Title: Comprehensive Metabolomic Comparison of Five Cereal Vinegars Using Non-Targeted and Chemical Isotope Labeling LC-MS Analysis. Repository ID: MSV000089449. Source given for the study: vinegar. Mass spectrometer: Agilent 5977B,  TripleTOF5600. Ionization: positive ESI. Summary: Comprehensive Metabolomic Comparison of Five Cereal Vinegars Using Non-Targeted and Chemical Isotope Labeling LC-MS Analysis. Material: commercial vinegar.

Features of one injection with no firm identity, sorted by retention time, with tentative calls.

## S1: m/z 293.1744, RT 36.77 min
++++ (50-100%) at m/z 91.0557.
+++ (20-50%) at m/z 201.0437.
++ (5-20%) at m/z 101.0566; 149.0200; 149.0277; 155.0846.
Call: Ion formula probably C17H25O4+. The call may need more than this one scan.

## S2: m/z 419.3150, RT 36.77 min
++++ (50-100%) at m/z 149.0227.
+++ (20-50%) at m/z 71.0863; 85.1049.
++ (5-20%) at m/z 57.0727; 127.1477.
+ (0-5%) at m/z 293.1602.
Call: Assigned ions: 149.0227 C8H5O3+, 127.1477 C9H19+, 71.0863 C5H11+. Likely formula C26H42O4 ([M+H]+, ion C26H43O4+). (p = 0.98).
Ranked candidates for C26H42O4 [M+H]+: Diisononyl phthalate, CC(C)CCCCCCOC(=O)c1ccccc1C(=O)OCCCCCCC(C)C, p=30%; Bis(3,5,5-trimethylhexyl) phthalate, CC(CCOC(=O)c1ccccc1C(=O)OCCC(C)CC(C)(C)C)CC(C)(C)C, p=5%; bis(2,4-dimethylheptyl) benzene-1,2-dicarboxylate, CCCC(C)CC(C)COC(=O)c1ccccc1C(=O)OCC(C)CC(C)CCC, p=3%; other, p=62%

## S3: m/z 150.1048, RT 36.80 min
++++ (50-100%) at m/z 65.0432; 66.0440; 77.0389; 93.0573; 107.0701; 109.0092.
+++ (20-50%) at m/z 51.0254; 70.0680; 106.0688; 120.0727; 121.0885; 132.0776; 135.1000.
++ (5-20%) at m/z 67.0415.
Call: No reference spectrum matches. Formula: undetermined. Small ions: 77.0389 C6H5+.

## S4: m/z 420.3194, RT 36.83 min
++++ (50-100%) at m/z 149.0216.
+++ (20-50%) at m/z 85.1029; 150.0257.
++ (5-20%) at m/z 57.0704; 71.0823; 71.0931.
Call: Ion formula probably C26H43O4+. The selected precursor is its M+1 isotope peak.

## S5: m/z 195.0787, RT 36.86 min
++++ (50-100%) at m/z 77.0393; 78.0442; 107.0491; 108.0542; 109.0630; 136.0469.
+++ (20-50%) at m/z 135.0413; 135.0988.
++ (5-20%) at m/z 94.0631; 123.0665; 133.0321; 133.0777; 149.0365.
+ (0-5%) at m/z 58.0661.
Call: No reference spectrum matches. Formula: undetermined. Losses from the precursor: C2H6O to 149.0365. Small ions: 77.0393 C6H5+.

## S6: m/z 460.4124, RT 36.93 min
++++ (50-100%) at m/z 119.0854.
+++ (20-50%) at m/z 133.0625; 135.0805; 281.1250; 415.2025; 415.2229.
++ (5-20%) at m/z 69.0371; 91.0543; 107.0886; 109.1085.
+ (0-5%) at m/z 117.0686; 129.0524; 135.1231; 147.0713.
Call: Main product ions: 135.0805 C9H11O+, 119.0854 C9H11+, 91.0543 C7H7+. Ion formula probably C30H54NO2+.

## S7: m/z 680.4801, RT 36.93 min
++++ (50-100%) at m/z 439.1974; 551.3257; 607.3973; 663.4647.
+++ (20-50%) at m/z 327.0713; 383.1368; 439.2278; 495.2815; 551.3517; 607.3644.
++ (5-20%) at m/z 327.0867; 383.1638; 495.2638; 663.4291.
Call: Composition C42H67NO4P+; not identified further. Another ion of the same compound would help confirm this. Some main peaks are unassigned, so the spectrum may be mixed.

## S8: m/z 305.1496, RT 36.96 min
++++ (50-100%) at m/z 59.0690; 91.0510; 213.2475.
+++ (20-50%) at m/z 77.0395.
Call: Peaks explained: 91.0510 C2H7N2O2+, 77.0395 C6H5+. Ion formula probably C16H21N2O4+.

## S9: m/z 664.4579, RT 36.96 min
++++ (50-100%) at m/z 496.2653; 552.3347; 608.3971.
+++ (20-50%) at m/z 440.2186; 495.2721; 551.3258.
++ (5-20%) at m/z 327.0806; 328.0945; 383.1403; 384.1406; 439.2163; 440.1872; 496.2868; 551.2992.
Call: Tentatively Tris(2,4-di-tert-butylphenyl)phosphate, CC(C)(C)c1ccc(OP(=O)(Oc2ccc(C(C)(C)C)cc2C(C)(C)C)Oc2ccc(C(C)(C)C)cc2C(C)(C)C)c(C(C)(C)C)c1 (C42H63O4P, [M+H]+). The selected precursor is its M+1 isotope peak. (p = 0.64)

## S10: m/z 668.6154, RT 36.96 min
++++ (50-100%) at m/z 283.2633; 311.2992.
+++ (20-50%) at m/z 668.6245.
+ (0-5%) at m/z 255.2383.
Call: Ion formula probably C41H82NO5+.

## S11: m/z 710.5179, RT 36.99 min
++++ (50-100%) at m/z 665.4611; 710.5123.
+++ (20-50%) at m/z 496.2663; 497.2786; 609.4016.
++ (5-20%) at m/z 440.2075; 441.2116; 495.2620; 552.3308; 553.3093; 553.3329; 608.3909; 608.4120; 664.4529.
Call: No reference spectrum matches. Ranked ion formulas (unconfirmed): C40H72NO9+ 0.33. Losses from the precursor: C2H7N to 665.4611.

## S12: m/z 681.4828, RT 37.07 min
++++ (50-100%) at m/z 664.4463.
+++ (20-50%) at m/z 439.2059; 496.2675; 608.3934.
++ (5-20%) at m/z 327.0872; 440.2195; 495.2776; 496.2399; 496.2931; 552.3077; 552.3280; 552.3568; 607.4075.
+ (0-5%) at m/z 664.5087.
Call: Ion formula probably C42H67NO4P+. The selected precursor is its M+1 isotope peak. (p = 0.83)

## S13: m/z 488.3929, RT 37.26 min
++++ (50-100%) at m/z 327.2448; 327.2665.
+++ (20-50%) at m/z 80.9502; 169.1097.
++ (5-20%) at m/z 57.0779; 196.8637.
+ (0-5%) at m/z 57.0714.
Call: Composition C27H54NO6+; not identified further. This scan alone may not settle the call. Some main peaks are unassigned, so the spectrum may be mixed.

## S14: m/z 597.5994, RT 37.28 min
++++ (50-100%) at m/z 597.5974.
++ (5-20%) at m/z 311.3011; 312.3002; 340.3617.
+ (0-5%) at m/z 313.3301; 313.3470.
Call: Composition C38H78NO3+; not identified further. The selected precursor is its M+1 isotope peak.

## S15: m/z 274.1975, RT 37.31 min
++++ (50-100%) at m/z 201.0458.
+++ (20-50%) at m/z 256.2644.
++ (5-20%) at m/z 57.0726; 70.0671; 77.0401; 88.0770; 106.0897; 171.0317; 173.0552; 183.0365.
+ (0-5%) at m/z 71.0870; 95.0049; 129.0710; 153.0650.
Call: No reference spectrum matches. Formula: undetermined. Small ions: 88.0770 C4H10NO+.

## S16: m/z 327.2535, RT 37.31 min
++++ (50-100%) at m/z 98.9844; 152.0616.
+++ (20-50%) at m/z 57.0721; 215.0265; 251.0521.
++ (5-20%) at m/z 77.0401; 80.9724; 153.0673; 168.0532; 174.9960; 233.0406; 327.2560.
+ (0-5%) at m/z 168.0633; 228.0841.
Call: Ion formula probably C19H35O4+. The call may need more than this one scan.

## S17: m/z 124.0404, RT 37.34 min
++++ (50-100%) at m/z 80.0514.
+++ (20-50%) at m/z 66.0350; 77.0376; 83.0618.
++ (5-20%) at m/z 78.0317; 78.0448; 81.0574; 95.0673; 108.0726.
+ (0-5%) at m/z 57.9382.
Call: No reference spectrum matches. Formula: undetermined. Losses from the precursor: CO2 to 80.0514. Small ions: 66.0350 C4H4N+.

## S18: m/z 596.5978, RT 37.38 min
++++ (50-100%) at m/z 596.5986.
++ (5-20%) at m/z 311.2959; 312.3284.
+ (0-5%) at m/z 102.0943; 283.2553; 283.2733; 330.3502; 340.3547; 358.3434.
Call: Peaks explained: 312.3284 C20H42NO+, 311.2959 C20H39O2+. Ion formula probably C38H78NO3+. (p = 0.85)

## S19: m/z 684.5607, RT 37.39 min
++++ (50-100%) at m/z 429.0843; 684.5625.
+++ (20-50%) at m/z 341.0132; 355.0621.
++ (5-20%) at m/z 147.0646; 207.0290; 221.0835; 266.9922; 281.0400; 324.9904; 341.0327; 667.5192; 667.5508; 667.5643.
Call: Likely siloxane background ion. This scan alone may not settle the call. (p = 0.81)

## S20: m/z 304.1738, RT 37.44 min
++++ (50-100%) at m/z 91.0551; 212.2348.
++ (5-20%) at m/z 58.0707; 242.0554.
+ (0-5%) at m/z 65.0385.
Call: Ion formula probably C14H26NO6+. The call may need more than this one scan.

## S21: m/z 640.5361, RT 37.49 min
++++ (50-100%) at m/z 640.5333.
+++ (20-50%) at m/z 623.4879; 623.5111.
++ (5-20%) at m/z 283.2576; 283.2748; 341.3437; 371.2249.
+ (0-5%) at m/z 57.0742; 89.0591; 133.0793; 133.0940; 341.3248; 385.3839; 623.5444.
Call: Ion formula probably C34H74NO9+. This scan alone may not settle the call.

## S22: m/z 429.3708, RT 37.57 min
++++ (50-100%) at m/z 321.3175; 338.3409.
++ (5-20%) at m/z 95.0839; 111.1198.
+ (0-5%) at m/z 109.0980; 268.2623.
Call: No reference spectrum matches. Ranked ion formulas (unconfirmed): C24H49N2O4+ 0.15.

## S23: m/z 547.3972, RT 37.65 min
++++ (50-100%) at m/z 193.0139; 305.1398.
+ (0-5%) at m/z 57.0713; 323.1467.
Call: Assigned ions: 305.1398 C17H21O5+, 193.0139 C9H5O5+. Likely formula C33H54O6 ([M+H]+, ion C33H55O6+). (p = 0.99).
Ranked candidates for C33H54O6 [M+H]+: Tris(2-ethylhexyl)trimellitate, CCCCC(CC)COC(=O)c1ccc(C(=O)OCC(CC)CCCC)c(C(=O)OCC(CC)CCCC)c1, p=30%; trioctyl benzene-1,2,4-tricarboxylate, CCCCCCCCOC(=O)c1ccc(C(=O)OCCCCCCCC)c(C(=O)OCCCCCCCC)c1, p=15%; tris(6-methylheptyl) benzene-1,2,4-tricarboxylate, CC(C)CCCCCOC(=O)c1ccc(C(=O)OCCCCCC(C)C)c(C(=O)OCCCCCC(C)C)c1, p=14%; other, p=41%

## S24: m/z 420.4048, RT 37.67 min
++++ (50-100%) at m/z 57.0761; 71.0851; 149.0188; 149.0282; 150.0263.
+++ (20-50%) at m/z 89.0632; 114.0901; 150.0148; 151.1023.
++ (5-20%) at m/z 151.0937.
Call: Ion formula probably C24H54NO4+.

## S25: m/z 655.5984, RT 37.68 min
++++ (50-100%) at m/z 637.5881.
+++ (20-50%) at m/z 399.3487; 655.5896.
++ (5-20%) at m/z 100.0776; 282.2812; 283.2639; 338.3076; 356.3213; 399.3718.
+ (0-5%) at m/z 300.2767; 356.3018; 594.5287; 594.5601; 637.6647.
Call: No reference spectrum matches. Ranked ion formulas (unconfirmed): C39H79N2O5+ 0.72. Top candidate: [M+H]+ of C39H78N2O5. Under C39H79N2O5+: fragments: 637.5881 C39H77N2O4+, 399.3487 C24H47O4+, 338.3076 C21H40NO2+, 282.2812 C18H36NO+. Losses from the precursor: H2O to 637.5881.

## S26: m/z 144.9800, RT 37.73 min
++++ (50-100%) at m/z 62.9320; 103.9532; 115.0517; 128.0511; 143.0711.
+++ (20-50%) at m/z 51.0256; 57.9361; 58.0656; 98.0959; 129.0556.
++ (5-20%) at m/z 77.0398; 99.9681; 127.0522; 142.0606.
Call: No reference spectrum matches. Formula: undetermined.

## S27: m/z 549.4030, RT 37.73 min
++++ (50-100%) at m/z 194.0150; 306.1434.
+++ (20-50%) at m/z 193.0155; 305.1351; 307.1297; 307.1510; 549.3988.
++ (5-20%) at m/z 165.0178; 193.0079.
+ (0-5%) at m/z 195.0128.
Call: Ion formula probably C33H55O6+. The selected precursor is its M+2 isotope peak.

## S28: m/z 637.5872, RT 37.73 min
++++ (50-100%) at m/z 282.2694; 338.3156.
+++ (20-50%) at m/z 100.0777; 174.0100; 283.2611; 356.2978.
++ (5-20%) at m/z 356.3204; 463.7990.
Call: Ion formula probably C39H77N2O4+. Another ion of the same compound would help confirm this.

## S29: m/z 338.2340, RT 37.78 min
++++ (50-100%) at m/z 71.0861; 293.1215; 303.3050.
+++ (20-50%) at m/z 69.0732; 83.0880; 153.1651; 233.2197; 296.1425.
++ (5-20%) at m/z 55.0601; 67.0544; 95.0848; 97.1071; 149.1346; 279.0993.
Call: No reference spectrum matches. Formula: undetermined. Small ions: 153.1651 C11H21+, 71.0861 C5H11+, 67.0544 C5H7+.
